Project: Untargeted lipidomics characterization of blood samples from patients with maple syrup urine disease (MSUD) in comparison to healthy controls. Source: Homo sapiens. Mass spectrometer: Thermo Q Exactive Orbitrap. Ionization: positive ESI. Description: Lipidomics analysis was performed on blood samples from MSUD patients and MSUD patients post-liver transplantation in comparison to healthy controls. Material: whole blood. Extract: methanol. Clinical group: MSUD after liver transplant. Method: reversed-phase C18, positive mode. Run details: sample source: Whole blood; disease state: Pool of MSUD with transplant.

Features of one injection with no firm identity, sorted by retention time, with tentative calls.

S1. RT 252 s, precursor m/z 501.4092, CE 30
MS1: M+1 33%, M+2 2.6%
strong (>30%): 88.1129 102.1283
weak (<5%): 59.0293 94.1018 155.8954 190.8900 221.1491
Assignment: Fragments with one fitting formula: 102.1283 C6H16N+, 88.1129 C5H14N+. No confident formula. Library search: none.

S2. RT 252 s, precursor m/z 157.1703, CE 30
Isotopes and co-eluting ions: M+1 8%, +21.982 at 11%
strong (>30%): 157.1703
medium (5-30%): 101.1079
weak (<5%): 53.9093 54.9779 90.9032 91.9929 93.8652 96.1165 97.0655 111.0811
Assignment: Tentative composition C9H21N2+. This scan alone may not settle the call.

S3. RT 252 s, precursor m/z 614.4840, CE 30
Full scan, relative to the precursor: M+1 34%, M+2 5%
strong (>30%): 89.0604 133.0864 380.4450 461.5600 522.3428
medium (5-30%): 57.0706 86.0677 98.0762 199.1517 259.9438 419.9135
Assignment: Likely formula C31H64O10 ([M+NH4]+, ion C31H68NO10+).

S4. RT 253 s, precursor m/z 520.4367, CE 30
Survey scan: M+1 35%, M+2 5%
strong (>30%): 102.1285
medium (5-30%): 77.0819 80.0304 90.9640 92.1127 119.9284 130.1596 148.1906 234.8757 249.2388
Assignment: Fragments with one fitting formula: 130.1596 C8H20N+, 102.1285 C6H16N+. Candidate ion formulas, none certain: C32H58NO4+, score 0.20. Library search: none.

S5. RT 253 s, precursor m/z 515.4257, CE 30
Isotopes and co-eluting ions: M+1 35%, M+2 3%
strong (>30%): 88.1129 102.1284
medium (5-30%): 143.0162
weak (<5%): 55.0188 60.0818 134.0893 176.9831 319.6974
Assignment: Fragments with one fitting formula: 102.1284 C6H16N+, 88.1129 C5H14N+. No confident formula. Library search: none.

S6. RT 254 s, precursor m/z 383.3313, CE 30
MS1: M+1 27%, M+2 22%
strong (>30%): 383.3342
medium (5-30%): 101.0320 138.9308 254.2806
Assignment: Tentative composition C27H43O+. This ion alone may not settle the call.

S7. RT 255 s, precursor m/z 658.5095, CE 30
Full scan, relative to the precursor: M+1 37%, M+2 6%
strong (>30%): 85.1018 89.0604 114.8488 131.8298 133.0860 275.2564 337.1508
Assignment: Likely formula C33H68O11 ([M+NH4]+, ion C33H72NO11+).
Structure candidates for C33H68O11 [M+NH4]+, most likely first: C13-Alcohol-10-ethoxylate, CCCCCCCCCCCCCOCCOCCOCCOCCOCCOCCOCCOCCOCCOCCO (22%); CCCCCCCOCCOCCOCCOCCOCCOCCOCCOCCOCCOCCOCCCCCC (4%); CCCCCCCOCCOCCOCCOCCOCC(O)COCCOCCOCCOCCOCCCCCCC (3%); something else (71%)
Annotated peaks: 337.1508 = C14H25O9+; 133.0860 = C6H13O3+; 89.0604 = C4H9O2+; 85.1018 = C6H13+

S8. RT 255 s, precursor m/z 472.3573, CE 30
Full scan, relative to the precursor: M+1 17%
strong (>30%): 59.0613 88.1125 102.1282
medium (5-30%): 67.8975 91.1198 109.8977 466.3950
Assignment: Fragments with one fitting formula: 102.1282 C6H16N+, 88.1125 C5H14N+, 59.0613 C2H7N2+. No confident formula. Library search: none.

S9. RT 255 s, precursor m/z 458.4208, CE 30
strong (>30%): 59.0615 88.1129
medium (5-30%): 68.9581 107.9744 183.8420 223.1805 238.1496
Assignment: Fragments with one fitting formula: 88.1129 C5H14N+, 59.0615 C2H7N2+. No confident formula. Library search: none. The spectrum may be mixed.

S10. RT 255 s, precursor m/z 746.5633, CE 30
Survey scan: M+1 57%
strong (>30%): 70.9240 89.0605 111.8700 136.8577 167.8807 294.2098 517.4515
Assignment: Tentative composition C37H80NO13+. This scan alone may not settle the call. Much of the strong signal is not assigned to this ion.

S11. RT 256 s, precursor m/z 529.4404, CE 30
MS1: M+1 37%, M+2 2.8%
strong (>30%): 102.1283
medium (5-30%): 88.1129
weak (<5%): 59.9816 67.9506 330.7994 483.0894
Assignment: Fragments with one fitting formula: 102.1283 C6H16N+, 88.1129 C5H14N+. Candidate ion formulas, none certain: C30H61N2O3S+, score 0.15. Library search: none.

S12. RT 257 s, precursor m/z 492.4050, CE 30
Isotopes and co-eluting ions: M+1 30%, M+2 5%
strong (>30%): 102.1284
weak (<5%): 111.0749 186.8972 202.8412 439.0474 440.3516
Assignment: Tentative composition C30H54NO4+. This scan alone may not settle the call.
Annotated peaks: 102.1284 = C6H16N+

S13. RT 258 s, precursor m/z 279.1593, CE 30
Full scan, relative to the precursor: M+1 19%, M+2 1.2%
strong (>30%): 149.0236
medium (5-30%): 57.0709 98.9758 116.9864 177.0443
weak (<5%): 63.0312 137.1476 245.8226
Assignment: Likely formula C16H22O4 ([M+H]+, ion C16H23O4+).
Structure candidates for C16H22O4 [M+H]+, most likely first: MEHP, CCCCC(CC)COC(=O)c1ccccc1C(=O)O (30%); Dibutyl phthalate, CCCCOC(=O)c1ccccc1C(=O)OCCCC (8%); Octyl hydrogen phthalate, CCCCCCCCOC(=O)c1ccccc1C(=O)O (6%); Diisobutyl phthalate, CC(C)COC(=O)c1ccccc1C(=O)OCC(C)C (4%); something else (52%)
Annotated peaks: 149.0236 = C8H5O3+; 57.0709 = C4H9+

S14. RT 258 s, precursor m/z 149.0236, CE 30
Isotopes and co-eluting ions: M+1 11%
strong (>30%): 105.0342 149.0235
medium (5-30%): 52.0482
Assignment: The ion is C8H5O3+. This scan alone may not settle the call.
Annotated peaks: 149.0235 = C8H5O3+ precursor; 105.0342 = C7H5O+ loss of CO2

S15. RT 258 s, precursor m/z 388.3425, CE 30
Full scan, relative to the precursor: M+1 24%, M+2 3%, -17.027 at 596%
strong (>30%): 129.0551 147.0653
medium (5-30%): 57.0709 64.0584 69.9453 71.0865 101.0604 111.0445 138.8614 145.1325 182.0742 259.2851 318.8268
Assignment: Likely Di(2-ethylhexyl) adipate, CCCCC(CC)COC(=O)CCCCC(=O)OCC(CC)CCCC (C22H42O4, [M+NH4]+).
Structure candidates for C22H42O4 [M+NH4]+, most likely first: Di(2-ethylhexyl) adipate, CCCCC(CC)COC(=O)CCCCC(=O)OCC(CC)CCCC (90%); something else (10%)
Annotated peaks: 147.0653 = C6H11O4+; 129.0551 = C6H9O3+; 111.0445 = C6H7O2+; 101.0604 = C5H9O2+; 71.0865 = C5H11+; 57.0709 = C4H9+

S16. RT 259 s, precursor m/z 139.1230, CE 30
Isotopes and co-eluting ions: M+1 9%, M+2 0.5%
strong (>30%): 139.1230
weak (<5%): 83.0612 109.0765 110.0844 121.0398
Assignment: Likely formula C8H14N2 ([M+H]+, ion C8H15N2+).
Annotated peaks: 139.1230 = C8H15N2+ precursor; 109.0765 = C6H9N2+ loss of C2H6; 83.0612 = C4H7N2+ loss of C4H8

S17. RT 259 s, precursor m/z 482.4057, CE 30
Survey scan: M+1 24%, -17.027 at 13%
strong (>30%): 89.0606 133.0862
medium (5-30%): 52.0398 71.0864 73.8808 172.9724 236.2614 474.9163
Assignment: [M+NH4]+ of C25H52O7; a weak lead is CCCCCCCCCCCCCOCCOCCOCCOCCOCCOCCO or something close to it. Class: Organooxygen compounds.
Structure candidates for C25H52O7 [M+NH4]+, most likely first: CCCCCCCCCCCCCOCCOCCOCCOCCOCCOCCO (32%); CC(C)CCCCCCCCCCOCCOCCOCCOCCOCCOCCO (4%); something else (64%)
Annotated peaks: 71.0864 = C5H11+

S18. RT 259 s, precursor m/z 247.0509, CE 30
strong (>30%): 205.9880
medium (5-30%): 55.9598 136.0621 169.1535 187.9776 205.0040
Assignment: Reads as inorganic or metal-containing ion.

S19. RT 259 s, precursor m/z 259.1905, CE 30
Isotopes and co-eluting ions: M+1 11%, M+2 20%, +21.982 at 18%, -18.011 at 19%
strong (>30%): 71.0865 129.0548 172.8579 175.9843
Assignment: Tentative composition C14H27O4+.
Structure candidates for C14H26O4 [M+H]+, most likely first: 1-O-ethyl 4-O-(6-methylheptyl) butanedioate, CCOC(=O)CCC(=O)OCCCCCC(C)C (in silico) (6%); Diisobutyl adipate, CC(C)COC(=O)CCCCC(=O)OCC(C)C (5%); dibutyladipate, CCCCOC(=O)CCCCC(=O)OCCCC (4%); 6-octoxy-6-oxohexanoic acid, CCCCCCCCOC(=O)CCCCC(=O)O (3%); something else (82%)
Annotated peaks: 129.0548 = C6H9O3+; 71.0865 = C5H11+

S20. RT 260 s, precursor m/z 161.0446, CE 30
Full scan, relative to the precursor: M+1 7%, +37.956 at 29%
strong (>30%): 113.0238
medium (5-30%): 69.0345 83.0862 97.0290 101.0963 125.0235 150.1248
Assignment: Tentative composition C6H9O5+.
Structure candidates for C6H8O5 [M+H]+, most likely first: 2-(1,2-dihydroxyethyl)-4-hydroxy-2H-furan-5-one, O=C1OC(C(O)CO)C=C1O (13%); 2-[(1S)-1,2-dihydroxyethyl]-3-hydroxy-2H-furan-5-one, O=C1C=C(O)C(C(O)CO)O1 (5%); something else (82%)
Annotated peaks: 125.0235 = C6H5O3+ loss of 2 H2O; 113.0238 = C5H5O3+ loss of CH4O2; 97.0290 = C5H5O2+ loss of CH2O2 + H2O; 69.0345 = C4H5O+ loss of C2H4O4

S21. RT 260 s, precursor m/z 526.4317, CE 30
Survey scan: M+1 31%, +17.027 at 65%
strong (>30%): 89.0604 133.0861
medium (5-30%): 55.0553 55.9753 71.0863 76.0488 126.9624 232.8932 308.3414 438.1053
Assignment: Tentative composition C27H60NO8+.
Structure candidates for C27H56O8 [M+NH4]+, most likely first: CCCCCCCCCCCCCOCCOCCOCCOCCOCCOCCOCCO (9%); CCCCCCCCOCCOCCOCCOCCOCCOCCOCCOCCCCC (4%); something else (87%)
Annotated peaks: 71.0863 = C5H11+; 55.0553 = C4H7+

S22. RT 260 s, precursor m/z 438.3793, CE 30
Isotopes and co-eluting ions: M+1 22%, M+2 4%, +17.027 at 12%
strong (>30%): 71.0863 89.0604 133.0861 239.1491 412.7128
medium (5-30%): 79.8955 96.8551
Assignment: Likely formula C23H48O6 ([M+NH4]+, ion C23H52NO6+).
Structure candidates for C23H48O6 [M+NH4]+, most likely first: 2-[2-[2-[2-(2-tridecoxyethoxy)ethoxy]ethoxy]ethoxy]ethanol, CCCCCCCCCCCCCOCCOCCOCCOCCOCCO (13%); CCCCCCCCCCCC(C)OCCOCCOCCOCCOCCO (in silico) (8%); CCCCCCCC(CCCCC)OCCOCCOCCOCCOCCO (3%); something else (76%)
Annotated peaks: 239.1491 = C10H23O6+; 71.0863 = C5H11+
